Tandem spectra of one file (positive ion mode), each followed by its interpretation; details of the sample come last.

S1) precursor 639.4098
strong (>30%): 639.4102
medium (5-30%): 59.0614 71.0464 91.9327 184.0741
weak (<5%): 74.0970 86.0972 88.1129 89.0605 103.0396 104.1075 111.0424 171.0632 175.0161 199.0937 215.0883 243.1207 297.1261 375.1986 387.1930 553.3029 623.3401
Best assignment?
Best ion formula, uncertain: C33H60NaO10+. This ion alone may not settle the call. tR 192 s.

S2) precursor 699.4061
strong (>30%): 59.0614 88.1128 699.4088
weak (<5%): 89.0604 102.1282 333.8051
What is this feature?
Best ion formula, uncertain: C35H64KO11+. This ion alone may not settle the call. tR 192 s.

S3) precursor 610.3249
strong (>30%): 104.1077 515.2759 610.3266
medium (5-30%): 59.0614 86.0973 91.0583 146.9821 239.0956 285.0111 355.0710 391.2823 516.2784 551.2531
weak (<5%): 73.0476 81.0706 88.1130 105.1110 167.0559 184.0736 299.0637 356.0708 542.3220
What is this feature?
Mass differences fit C3H9N to 551.2531. By mass alone: 104.1077 C5H14NO+, 86.0973 C5H12N+, 59.0614 C2H7N2+. Possible markers: 104.1077 (choline). Formula: undetermined. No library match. tR 192 s.

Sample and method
Source: Homo sapiens
Acquired on: Q-Exactive
Preparation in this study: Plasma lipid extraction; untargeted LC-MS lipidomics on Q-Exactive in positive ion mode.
Method: positive mode LC-MS, Q-Exactive
Material: plasma
Clinical group: early-stage lung cancer
Data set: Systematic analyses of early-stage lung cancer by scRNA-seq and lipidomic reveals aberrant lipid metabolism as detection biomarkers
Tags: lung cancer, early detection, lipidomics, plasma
